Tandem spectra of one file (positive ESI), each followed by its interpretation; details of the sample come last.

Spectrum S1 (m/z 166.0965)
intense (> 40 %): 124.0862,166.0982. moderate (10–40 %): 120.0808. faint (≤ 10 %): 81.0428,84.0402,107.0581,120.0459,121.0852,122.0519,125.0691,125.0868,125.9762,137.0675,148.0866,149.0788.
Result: Mass differences fit H2O to 148.0866, C2H2O to 124.0862. Small ions: 148.0866 C8H10N3+, 124.0862 C6H10N3+, 120.0808 C8H10N+. Commonly read as 120.0808 (phenylalanine immonium), though other structures fit. tR 9.8 min.

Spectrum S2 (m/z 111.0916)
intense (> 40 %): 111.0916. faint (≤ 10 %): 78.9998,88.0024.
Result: Ion formula probably C6H11N2+. A better scan would help confirm this. tR 9.8 min.

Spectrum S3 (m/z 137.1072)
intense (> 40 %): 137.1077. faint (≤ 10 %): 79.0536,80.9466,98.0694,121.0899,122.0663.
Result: Ion formula probably C8H13N2+. tR 9.9 min.

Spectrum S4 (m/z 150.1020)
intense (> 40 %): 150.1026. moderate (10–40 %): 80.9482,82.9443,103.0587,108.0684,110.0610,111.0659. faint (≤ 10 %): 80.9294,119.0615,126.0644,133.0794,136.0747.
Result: Ion formula probably C8H12N3+. A better scan would help confirm this. tR 9.9 min.

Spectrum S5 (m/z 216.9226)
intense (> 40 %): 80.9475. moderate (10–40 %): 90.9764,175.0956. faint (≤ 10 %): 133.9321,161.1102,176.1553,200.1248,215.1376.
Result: Likely salt cluster ion: C2H2O4ClNa4+. tR 9.9 min.

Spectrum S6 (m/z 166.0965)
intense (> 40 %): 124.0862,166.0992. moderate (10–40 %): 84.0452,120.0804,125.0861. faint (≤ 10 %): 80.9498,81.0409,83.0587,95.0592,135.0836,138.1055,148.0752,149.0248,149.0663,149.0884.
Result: Mass differences fit C2H2O to 124.0862. Small ions: 124.0862 C6H10N3+, 120.0804 C8H10N+. Commonly read as 120.0804 (phenylalanine immonium), though other structures fit. tR 9.8 min.

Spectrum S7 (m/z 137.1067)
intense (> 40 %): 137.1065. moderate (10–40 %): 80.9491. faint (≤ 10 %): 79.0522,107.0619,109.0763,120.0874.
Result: Ion formula probably C8H13N2+. A better scan would help confirm this. tR 9.9 min.

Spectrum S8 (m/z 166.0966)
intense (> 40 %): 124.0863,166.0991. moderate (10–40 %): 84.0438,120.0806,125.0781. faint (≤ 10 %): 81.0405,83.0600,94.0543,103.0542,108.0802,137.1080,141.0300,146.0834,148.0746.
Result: Mass differences fit C2H2O to 124.0863. Small ions: 124.0863 C6H10N3+, 120.0806 C8H10N+, 84.0438 C4H6NO+. Commonly read as 120.0806 (phenylalanine immonium), though other structures fit. tR 9.8 min.

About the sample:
Species: Escherichia coli
Mass spectrometer: maXis 4G
Preparation in this study: Direct injection of untreated culture supernatant (no SPE) on a maXis 4G QTOF mass spectrometer.
Sample: method: direct injection, maXis 4G; material: culture supernatant; setting: American Gut bloom isolates; extract: untreated, no SPE
Data set: AMG Bloom Attack untreated supernatant
Accession: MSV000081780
